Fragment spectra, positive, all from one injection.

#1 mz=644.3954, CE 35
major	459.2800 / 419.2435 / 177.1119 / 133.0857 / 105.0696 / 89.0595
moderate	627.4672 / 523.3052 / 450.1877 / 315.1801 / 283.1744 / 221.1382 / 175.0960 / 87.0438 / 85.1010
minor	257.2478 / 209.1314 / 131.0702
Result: By mass alone: 133.0857 C6H13O3+, 105.0696 C8H9+, 89.0595 C4H9O2+, 87.0438 C4H7O2+, 85.1010 C6H13+. The spectrum may be mixed. It comes off at 2.2 min.

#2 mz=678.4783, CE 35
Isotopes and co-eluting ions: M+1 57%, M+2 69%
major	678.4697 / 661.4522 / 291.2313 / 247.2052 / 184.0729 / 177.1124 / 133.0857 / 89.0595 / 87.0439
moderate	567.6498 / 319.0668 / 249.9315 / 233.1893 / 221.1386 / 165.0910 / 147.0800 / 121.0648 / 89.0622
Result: Formula candidates: C35H68NO11+, score 0.90. The first would be C35H64O11 as [M+NH4]+. If C35H68NO11+: fragment formulas: 661.4522 C35H65O11+, 291.2313 C19H31O2+, 247.2052 C17H27O+, 233.1893 C16H25O+, 221.1386 C10H21O5+, 177.1124 C8H17O4+, 165.0910 C10H13O2+, 147.0800 C10H11O+, 133.0857 C6H13O3+, 121.0648 C8H9O+, 89.0595 C4H9O2+, 87.0439 C4H7O2+. Mass differences fit NH3 to 661.4522. It comes off at 2.3 min.

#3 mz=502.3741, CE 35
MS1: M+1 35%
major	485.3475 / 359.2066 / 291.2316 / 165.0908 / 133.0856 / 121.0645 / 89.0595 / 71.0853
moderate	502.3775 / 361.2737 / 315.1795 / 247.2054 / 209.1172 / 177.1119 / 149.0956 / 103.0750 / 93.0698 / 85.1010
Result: [M+NH4]+ of C27H48O7; a weak lead is CCCCCCCCCc1ccc(OCCOCCOCCOCCOCCOCCO)cc1 or something close to it. Likely class: Benzene and substituted derivatives. Estimated probability 0.51. It comes off at 2.3 min.
Peaks: 71.0853 C5H11+; 85.1010 C6H13+; 93.0698 C7H9+; 103.0750 C5H11O2+; 121.0645 C8H9O+; 149.0956 C10H13O+; 165.0908 C10H13O2+; 209.1172 C12H17O3+; 247.2054 C17H27O+; 315.1795 C16H27O6+; 359.2066 C18H31O7+; 485.3475 C27H49O7+; 502.3775 C27H52NO7+ precursor
Chance of each structure for C27H48O7 [M+NH4]+: CCCCCCC(C)(C)c1ccc(OCCOCCOCCOCCOCCOCCO)cc1, p=21%; CCCCCCCCCc1ccc(OCCOCCOCCOCCOCCOCCO)cc1, p=14%; not listed, p=65%

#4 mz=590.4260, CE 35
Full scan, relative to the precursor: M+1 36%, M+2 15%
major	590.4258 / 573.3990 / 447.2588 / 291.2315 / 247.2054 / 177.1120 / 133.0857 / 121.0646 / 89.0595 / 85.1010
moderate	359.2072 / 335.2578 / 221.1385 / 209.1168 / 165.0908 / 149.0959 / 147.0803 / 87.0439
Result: [M+NH4]+ of C31H56O9; a weak lead is CCCCCCCCCc1ccc(OCCOCCOCCOCCOCCOCCOCCOCCO)cc1 or something close to it. Estimated probability 0.52. It comes off at 2.3 min.
Peaks: 85.1010 C6H13+; 87.0439 C4H7O2+; 121.0646 C8H9O+; 147.0803 C10H11O+; 149.0959 C10H13O+; 165.0908 C10H13O2+; 209.1168 C12H17O3+; 247.2054 C17H27O+; 291.2315 C19H31O2+; 447.2588 C22H39O9+; 573.3990 C31H57O9+; 590.4258 C31H60NO9+ precursor
Chance of each structure for C31H56O9 [M+NH4]+: CCCCCCCCCc1ccc(OCCOCCOCCOCCOCCOCCOCCOCCO)cc1, p=42%; CCCCCCC(C)(C)c1ccc(OCCOCCOCCOCCOCCOCCOCCOCCO)cc1, p=7%; CCC(C)CCC(CC)c1ccc(OCCOCCOCCOCCOCCOCCOCCOCCO)cc1, p=3%; not listed, p=48%

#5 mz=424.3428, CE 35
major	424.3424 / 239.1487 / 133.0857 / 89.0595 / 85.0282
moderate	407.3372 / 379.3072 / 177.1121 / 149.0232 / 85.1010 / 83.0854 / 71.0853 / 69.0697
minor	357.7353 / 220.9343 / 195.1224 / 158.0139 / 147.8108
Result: By mass alone: 133.0857 C6H13O3+, 89.0595 C4H9O2+, 85.1010 C6H13+, 85.0282 C4H5O2+, 83.0854 C6H11+, 71.0853 C5H11+, 69.0697 C5H9+. The spectrum may be mixed. It comes off at 2.3 min.

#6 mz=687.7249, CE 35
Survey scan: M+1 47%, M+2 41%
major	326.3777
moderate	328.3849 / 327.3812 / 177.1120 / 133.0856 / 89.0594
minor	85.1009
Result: By mass alone: 133.0856 C6H13O3+, 89.0594 C4H9O2+. It comes off at 2.3 min.

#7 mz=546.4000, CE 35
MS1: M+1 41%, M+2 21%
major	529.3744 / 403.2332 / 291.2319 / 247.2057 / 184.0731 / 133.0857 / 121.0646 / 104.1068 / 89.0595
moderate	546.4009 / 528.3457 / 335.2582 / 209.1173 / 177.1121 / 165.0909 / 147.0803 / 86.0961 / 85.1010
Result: By mass alone: 165.0909 C10H13O2+, 133.0857 C6H13O3+, 121.0646 C8H9O+, 104.1068 C5H14NO+, 89.0595 C4H9O2+, 86.0961 C5H12N+, 85.1010 C6H13+. It comes off at 2.3 min.

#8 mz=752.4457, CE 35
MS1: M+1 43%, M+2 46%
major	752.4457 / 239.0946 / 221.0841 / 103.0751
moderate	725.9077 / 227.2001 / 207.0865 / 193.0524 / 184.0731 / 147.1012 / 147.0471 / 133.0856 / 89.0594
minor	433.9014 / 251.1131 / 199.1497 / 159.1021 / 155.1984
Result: By mass alone: 147.1012 C7H15O3+, 133.0856 C6H13O3+, 103.0751 C5H11O2+, 89.0594 C4H9O2+. It comes off at 2.3 min.

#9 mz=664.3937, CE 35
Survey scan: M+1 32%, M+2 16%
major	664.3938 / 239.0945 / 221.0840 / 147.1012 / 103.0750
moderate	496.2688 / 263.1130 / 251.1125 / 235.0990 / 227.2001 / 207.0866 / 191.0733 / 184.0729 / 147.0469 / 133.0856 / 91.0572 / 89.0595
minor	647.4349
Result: By mass alone: 147.1012 C7H15O3+, 133.0856 C6H13O3+, 103.0750 C5H11O2+, 89.0595 C4H9O2+. It comes off at 2.3 min.

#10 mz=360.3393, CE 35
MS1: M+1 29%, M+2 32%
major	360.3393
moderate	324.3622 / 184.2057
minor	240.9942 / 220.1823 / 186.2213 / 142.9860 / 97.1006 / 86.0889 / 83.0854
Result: Formula candidates: C22H47ClN+, score 0.22. Mass differences fit HCl to 324.3622. By mass alone: 97.1006 C7H13+, 83.0854 C6H11+. It comes off at 2.3 min.

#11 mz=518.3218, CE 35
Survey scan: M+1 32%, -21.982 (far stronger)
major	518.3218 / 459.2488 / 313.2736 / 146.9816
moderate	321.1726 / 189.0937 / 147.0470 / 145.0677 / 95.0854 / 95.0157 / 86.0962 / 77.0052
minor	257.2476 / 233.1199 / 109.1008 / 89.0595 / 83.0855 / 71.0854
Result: Tentatively the lipid LPC 16:0 (C24H50NO7P, [M+Na]+). Estimated probability 0.69. It comes off at 2.3 min.
Peaks: 86.0962 C5H12N+; 95.0854 C7H11+; 109.1008 C8H13+; 146.9816 C2H5NaO4P+; 313.2736 C19H37O3+; 459.2488 C21H41NaO7P+; 518.3218 C24H50NNaO7P+ precursor

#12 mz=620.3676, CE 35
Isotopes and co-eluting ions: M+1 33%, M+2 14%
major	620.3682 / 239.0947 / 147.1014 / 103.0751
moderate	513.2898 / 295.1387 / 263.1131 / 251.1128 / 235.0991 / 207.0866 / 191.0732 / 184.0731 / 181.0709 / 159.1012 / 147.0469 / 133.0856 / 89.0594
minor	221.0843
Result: By mass alone: 159.1012 C8H15O3+, 147.1014 C7H15O3+, 133.0856 C6H13O3+, 103.0751 C5H11O2+, 89.0594 C4H9O2+. It comes off at 2.3 min.

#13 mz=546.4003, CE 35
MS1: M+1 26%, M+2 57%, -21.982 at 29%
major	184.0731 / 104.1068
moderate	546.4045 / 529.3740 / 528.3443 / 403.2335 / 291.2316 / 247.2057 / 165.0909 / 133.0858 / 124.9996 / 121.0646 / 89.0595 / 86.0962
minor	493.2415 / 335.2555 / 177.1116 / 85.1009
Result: Mass differences fit NH3 to 529.3740. By mass alone: 165.0909 C10H13O2+, 133.0858 C6H13O3+, 121.0646 C8H9O+, 104.1068 C5H14NO+, 89.0595 C4H9O2+, 86.0962 C5H12N+. It comes off at 2.3 min.

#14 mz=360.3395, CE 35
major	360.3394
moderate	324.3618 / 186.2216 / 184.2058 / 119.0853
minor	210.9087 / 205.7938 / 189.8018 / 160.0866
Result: Mass differences fit HCl to 324.3618. By mass alone: 160.0866 C9H10N3+, 119.0853 C9H11+. It comes off at 2.4 min.

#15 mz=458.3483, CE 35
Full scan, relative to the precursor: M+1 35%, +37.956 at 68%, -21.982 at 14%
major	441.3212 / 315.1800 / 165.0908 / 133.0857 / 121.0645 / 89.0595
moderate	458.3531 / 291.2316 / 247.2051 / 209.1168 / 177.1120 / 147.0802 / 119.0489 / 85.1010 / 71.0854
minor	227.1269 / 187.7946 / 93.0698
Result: [M+NH4]+ of C25H44O6; a weak lead is CCCCCCCCCc1ccc(OCCOCCOCCOCCOCCO)cc1 or something close to it. Estimated probability 0.51. It comes off at 2.4 min.
Peaks: 71.0854 C5H11+; 85.1010 C6H13+; 93.0698 C7H9+; 119.0489 C8H7O+; 121.0645 C8H9O+; 147.0802 C10H11O+; 165.0908 C10H13O2+; 209.1168 C12H17O3+; 227.1269 C12H19O4+; 247.2051 C17H27O+; 315.1800 C16H27O6+; 441.3212 C25H45O6+
Chance of each structure for C25H44O6 [M+NH4]+: CCCCCCC(C)(C)c1ccc(OCCOCCOCCOCCOCCO)cc1, p=28%; CCCCCCCCCc1ccc(OCCOCCOCCOCCOCCO)cc1, p=14%; not listed, p=58%

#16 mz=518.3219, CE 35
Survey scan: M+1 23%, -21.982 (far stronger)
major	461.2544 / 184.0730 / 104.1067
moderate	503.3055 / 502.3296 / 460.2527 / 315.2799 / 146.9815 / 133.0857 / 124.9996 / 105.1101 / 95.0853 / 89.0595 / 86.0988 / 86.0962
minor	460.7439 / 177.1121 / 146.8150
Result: Tentative composition C24H50NNaO7P+. Likely class: Glycerophospholipids. Estimated probability 0.82. It comes off at 2.4 min.
Peaks: 86.0962 C5H12N+; 95.0853 C7H11+; 104.1067 C5H14NO+; 146.9815 C2H5NaO4P+

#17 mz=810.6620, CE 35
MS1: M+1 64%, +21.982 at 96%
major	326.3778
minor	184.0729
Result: Tentative composition C51H88NO6+. A better scan would help confirm this. Estimated probability 0.73. It comes off at 2.4 min.
Peaks: 326.3778 C22H48N+

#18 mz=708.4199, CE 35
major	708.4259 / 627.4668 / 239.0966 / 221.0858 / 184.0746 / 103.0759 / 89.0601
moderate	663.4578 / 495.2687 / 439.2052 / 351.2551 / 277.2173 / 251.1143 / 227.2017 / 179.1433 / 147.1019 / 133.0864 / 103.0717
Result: By mass alone: 89.0601 C4H9O2+. It comes off at 2.4 min.

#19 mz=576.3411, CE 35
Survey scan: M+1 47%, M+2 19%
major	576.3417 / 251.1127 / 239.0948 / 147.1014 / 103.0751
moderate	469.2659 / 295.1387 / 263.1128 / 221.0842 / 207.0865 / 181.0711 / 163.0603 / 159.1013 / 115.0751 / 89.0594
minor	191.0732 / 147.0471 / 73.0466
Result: By mass alone: 159.1013 C8H15O3+, 147.1014 C7H15O3+, 115.0751 C6H11O2+, 103.0751 C5H11O2+, 89.0594 C4H9O2+. It comes off at 2.4 min.

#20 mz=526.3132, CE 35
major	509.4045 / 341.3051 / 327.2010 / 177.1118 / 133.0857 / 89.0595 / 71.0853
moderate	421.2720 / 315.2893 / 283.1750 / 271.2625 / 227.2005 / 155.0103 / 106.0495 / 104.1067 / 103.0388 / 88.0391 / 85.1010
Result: Tentatively the lipid LPS 18:0 (C24H48NO9P, [M+H]+). Estimated probability 0.51. The spectrum may be mixed. It comes off at 2.4 min.
Peaks: 71.0853 C5H11+; 85.1010 C6H13+; 88.0391 C3H6NO2+; 89.0595 C4H9O2+; 103.0388 C4H7O3+; 104.1067 C5H14NO+; 106.0495 C3H8NO3+; 133.0857 C6H13O3+; 155.0103 C3H8O5P+; 177.1118 C8H17O4+; 227.2005 C14H27O2+; 271.2625 C17H35O2+; 315.2893 C19H39O3+; 341.3051 C21H41O3+; 421.2720 C21H42O6P+

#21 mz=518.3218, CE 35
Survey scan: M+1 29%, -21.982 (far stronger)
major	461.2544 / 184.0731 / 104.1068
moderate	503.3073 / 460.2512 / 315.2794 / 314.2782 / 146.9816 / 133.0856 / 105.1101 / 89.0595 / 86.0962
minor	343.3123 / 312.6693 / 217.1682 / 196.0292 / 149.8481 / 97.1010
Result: Composition C24H50NNaO7P+; not identified further. Estimated probability 0.99. It comes off at 2.4 min.
Peaks: 86.0962 C5H12N+; 97.1010 C7H13+; 104.1068 C5H14NO+; 146.9816 C2H5NaO4P+

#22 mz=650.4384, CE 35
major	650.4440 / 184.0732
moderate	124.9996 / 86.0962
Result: Tentatively the lipid PC 25:1;O (C33H65NO9P, [M]+). Estimated probability 0.69. It comes off at 2.4 min.
Peaks: 86.0962 C5H12N+; 124.9996 C2H6O4P+; 184.0732 C5H15NO4P+; 650.4440 C33H65NO9P+ precursor

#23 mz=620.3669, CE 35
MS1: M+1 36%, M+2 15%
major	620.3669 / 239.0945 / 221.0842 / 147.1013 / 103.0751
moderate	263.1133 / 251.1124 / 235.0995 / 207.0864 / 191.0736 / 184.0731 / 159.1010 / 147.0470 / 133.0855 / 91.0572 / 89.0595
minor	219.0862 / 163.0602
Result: By mass alone: 159.1010 C8H15O3+, 147.1013 C7H15O3+, 133.0855 C6H13O3+, 103.0751 C5H11O2+, 89.0595 C4H9O2+. It comes off at 2.4 min.

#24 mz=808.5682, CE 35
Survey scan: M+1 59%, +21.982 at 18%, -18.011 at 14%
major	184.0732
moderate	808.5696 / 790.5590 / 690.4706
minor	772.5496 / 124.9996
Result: Likely formula C42H82NO11P ([M+H]+, ion C42H83NO11P+). Estimated probability 0.77. It comes off at 2.4 min.
Peaks: 124.9996 C2H6O4P+; 184.0732 C5H15NO4P+; 690.4706 C36H69NO9P+; 772.5496 C42H79NO9P+; 790.5590 C42H81NO10P+; 808.5696 C42H83NO11P+ precursor
Chance of each structure for C42H82NO11P [M+H]+: CCCCCCCCCCCCCCCC(=O)OCC(COP(=O)([O-])OCC[N+](C)(C)C)OC(=O)CCCCCCCC1OOC(CCCCCCCC)O1, p=44%; not listed, p=56%

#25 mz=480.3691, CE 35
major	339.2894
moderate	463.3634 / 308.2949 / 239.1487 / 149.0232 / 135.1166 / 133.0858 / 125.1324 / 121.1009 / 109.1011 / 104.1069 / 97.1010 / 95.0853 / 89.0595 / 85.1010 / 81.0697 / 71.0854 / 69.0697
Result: Tentative composition C28H50NO5+. A better scan would help confirm this. Estimated probability 0.82. The spectrum may be mixed. It comes off at 2.4 min.
Peaks: 69.0697 C5H9+; 71.0854 C5H11+; 81.0697 C6H9+; 85.1010 C6H13+; 95.0853 C7H11+; 97.1010 C7H13+; 104.1069 C5H14NO+; 109.1011 C8H13+; 121.1009 C9H13+; 125.1324 C9H17+; 135.1166 C10H15+; 149.0232 C8H5O3+; 308.2949 C20H38NO+; 339.2894 C21H39O3+

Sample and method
Organism: Homo sapiens
Mass spectrometer: Obitrap ID-X Tribrid
Sample: decomposition stage: Fresh; time: 2-10 days (fresh, pre-placement); clinical group: deceased body donor; method: reversed-phase C18, positive ESI, lipidomics; material: tibial bone
Data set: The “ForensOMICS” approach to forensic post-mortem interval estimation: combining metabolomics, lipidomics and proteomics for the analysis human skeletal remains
